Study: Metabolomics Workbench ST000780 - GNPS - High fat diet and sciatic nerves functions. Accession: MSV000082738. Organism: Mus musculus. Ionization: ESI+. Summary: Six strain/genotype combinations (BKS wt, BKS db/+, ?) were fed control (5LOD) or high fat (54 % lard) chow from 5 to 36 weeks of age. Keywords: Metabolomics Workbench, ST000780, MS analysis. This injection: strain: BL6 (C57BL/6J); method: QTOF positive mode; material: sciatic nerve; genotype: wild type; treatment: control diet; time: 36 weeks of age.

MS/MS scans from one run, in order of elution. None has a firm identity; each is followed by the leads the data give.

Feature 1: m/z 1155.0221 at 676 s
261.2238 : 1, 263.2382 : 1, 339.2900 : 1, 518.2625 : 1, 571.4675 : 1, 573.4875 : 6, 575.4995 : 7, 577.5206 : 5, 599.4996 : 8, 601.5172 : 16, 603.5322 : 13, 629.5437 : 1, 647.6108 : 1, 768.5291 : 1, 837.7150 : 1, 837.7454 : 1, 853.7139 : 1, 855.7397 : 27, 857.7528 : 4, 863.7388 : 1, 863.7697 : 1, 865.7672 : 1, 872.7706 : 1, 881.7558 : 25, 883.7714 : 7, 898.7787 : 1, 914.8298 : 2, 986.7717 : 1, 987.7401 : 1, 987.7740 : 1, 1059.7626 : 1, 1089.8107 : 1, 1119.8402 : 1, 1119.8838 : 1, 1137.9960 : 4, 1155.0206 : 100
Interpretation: [M+NH4]+ of C73H132O8; a weak lead is CCCCCC=CCC=CCCCCCCCC(=O)OCC(COC(=O)CCCCCCCC=CCC=CCCCCC)OC(=O)CCCCCC(CCCCCCCCCCC)OC(=O)CCCCCCCCCCCCCCC or something close to it. Class: Glycerolipids. (p = 0.53).
Chance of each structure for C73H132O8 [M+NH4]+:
- 0.22 CCCCCC=CCC=CCCCCCCCC(=O)OCC(COC(=O)CCCCCCCC=CCC=CCCCCC)OC(=O)CCCCCCCC(CCCCCCCCC)OC(=O)CCCCCCCCCCCCCCC
- 0.18 CCCCCC=CCC=CCCCCCCCC(=O)OCC(COC(=O)CCCCCCCC=CCC=CCCCCC)OC(=O)CCCCCC(CCCCCCCCCCC)OC(=O)CCCCCCCCCCCCCCC
- 0.13 CCCCCC=CCC=CCCCCCCCC(=O)OCC(COC(=O)CCCCCCCC=CCC=CCCCCC)OC(=O)CCCC(CCCCCCCCCCCCC)OC(=O)CCCCCCCCCCCCCCC
- 0.47 not listed
Fragment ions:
- 1155.0206 = precursor
- 1137.9960 = C73H133O8+ (NH3 lost)
- 883.7714 = C57H103O6+
- 881.7558 = C57H101O6+
- 863.7388 = C53H99O8+
- 857.7528 = C54H99NO6+•
- 855.7397 = C55H99O6+
- 647.6108 = C46H79O+

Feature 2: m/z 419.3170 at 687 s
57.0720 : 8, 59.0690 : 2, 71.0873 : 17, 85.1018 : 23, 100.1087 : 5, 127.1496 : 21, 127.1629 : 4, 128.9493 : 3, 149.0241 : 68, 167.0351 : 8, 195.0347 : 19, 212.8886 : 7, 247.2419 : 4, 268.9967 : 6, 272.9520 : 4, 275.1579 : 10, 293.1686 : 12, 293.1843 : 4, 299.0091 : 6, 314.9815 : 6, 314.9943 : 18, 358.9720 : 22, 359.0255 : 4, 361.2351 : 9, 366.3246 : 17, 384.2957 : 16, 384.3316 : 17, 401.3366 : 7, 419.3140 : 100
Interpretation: Best ion formula, uncertain: C26H43O4+.

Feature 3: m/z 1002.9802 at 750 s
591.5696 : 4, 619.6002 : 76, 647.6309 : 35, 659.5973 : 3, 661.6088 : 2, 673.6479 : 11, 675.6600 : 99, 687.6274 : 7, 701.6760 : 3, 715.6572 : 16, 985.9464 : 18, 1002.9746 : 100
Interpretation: Composition C65H128NO5+; not identified further.

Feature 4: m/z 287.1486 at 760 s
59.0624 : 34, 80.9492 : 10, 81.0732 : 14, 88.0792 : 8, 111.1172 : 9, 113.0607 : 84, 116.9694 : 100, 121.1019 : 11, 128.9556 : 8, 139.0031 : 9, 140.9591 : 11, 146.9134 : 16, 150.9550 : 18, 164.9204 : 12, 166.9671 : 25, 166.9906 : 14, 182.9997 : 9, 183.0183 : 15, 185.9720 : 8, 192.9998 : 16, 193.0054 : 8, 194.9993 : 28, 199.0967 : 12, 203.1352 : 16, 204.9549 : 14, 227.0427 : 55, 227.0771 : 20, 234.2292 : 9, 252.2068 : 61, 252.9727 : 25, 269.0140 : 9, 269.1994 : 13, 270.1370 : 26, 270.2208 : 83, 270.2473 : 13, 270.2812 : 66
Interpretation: Low-mass fragments fit 121.1019 C9H13+, 113.0607 C6H9O2+, 111.1172 C8H15+. No confident formula. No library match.

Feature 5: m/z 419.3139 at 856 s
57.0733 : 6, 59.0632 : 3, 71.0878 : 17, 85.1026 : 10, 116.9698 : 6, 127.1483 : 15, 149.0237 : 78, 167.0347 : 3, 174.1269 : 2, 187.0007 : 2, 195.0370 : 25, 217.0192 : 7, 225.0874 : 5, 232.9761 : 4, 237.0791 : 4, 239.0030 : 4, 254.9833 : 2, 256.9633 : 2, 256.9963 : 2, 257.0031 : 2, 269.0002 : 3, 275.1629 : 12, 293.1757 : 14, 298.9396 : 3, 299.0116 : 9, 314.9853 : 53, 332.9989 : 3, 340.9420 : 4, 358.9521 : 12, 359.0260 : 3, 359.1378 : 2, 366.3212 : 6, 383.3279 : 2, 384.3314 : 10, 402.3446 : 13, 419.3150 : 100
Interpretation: Likely Diisononyl phthalate, CC(C)CCCCCCOC(=O)c1ccccc1C(=O)OCCCCCCC(C)C or a close isomer (C26H42O4, [M+H]+).

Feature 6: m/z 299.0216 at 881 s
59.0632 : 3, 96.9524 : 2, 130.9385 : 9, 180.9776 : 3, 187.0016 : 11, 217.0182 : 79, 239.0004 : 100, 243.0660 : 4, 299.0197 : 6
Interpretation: Candidate ion formulas, none certain: C12H11O7S+ 0.28. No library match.

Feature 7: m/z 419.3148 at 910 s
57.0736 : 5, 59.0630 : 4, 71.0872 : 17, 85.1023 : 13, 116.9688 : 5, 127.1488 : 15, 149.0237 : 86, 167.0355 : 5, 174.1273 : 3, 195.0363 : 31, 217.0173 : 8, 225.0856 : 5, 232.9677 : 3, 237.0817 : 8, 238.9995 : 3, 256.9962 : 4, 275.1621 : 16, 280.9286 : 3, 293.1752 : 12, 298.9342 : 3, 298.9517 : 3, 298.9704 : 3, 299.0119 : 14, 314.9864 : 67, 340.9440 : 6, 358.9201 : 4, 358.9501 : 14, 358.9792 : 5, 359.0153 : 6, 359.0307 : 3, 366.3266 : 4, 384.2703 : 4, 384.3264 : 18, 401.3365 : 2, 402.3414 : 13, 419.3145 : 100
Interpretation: Likely Diisononyl phthalate, CC(C)CCCCCCOC(=O)c1ccccc1C(=O)OCCCCCCC(C)C or a close isomer (C26H42O4, [M+H]+).

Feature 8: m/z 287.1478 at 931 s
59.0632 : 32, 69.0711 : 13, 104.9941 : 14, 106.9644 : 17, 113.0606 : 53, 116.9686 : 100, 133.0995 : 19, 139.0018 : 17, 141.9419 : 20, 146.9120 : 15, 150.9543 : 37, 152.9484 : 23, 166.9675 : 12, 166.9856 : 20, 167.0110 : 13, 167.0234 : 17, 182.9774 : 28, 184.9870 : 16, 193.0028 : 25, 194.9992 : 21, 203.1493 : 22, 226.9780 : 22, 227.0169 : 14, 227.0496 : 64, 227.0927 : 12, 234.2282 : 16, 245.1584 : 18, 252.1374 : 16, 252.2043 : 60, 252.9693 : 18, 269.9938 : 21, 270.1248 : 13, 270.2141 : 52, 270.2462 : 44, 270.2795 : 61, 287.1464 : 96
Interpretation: Low-mass fragments fit 113.0606 C6H9O2+, 69.0711 C5H9+. No confident formula. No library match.

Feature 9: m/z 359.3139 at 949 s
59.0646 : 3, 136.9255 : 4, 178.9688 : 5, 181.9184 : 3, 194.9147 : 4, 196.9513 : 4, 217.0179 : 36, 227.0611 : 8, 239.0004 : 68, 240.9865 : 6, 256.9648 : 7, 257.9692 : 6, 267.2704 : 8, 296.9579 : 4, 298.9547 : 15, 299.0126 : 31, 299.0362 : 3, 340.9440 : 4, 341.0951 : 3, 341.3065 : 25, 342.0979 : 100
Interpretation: Composition C21H43O4+; not identified further.

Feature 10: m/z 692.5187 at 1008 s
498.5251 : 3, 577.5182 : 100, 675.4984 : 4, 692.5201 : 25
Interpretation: Best ion formula, uncertain: C37H75NO8P+. Class: Glycerophospholipids. (p = 0.77).
Fragment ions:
- 692.5201 = precursor
- 675.4984 = C37H72O8P+ (NH3 lost)

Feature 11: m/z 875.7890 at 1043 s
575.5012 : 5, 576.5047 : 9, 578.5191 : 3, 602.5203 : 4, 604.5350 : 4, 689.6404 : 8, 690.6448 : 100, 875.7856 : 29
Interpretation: Best ion formula, uncertain: C55H104NO6+. The selected precursor is its M+1 isotope peak. (p = 0.50)

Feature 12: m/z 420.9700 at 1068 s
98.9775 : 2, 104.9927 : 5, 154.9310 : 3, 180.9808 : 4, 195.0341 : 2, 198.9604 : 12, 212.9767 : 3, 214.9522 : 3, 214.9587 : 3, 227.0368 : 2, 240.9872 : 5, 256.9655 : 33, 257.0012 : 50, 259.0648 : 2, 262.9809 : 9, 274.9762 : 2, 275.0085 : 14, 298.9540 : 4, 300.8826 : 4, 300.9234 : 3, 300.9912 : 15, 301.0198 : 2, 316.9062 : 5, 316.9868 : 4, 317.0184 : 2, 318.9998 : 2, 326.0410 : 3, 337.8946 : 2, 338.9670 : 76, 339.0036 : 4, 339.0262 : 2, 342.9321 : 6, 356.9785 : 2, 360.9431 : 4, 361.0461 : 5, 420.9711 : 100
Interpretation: Likely inorganic or metal-containing ion. (p = 0.80)

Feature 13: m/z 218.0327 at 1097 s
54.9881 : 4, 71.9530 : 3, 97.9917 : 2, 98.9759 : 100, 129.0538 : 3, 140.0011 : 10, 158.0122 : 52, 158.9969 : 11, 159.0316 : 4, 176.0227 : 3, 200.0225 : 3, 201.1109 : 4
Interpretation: Likely calcium adduct ion: CaC6H12NO5+. (p = 0.62)

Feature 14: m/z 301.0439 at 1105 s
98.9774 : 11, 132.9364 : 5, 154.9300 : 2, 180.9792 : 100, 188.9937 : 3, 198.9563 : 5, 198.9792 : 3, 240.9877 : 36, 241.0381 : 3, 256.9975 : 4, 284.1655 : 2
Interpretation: Likely inorganic or metal-containing ion. (p = 0.80)

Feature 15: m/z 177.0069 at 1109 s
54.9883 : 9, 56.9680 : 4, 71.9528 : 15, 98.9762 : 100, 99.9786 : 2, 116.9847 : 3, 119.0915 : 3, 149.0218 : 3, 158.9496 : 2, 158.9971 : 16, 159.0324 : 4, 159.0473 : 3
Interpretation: Likely metal adduct ion. (p = 0.59)

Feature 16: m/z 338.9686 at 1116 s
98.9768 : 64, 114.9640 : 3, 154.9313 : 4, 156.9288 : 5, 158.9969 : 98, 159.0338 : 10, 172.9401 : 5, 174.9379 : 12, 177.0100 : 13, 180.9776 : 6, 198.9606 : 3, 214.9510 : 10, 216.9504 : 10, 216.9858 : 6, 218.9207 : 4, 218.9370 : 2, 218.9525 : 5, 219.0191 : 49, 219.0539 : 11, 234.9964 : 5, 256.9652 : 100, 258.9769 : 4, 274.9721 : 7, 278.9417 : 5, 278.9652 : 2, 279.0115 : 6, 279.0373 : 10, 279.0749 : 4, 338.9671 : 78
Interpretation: Likely inorganic or metal-containing ion. (p = 0.80)

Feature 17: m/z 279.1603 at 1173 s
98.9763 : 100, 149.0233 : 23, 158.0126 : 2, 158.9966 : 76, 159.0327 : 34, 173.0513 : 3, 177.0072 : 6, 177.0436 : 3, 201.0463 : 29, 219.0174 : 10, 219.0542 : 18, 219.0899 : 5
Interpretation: Likely calcium adduct ion: CaC13H28O2Na+. (p = 0.75)
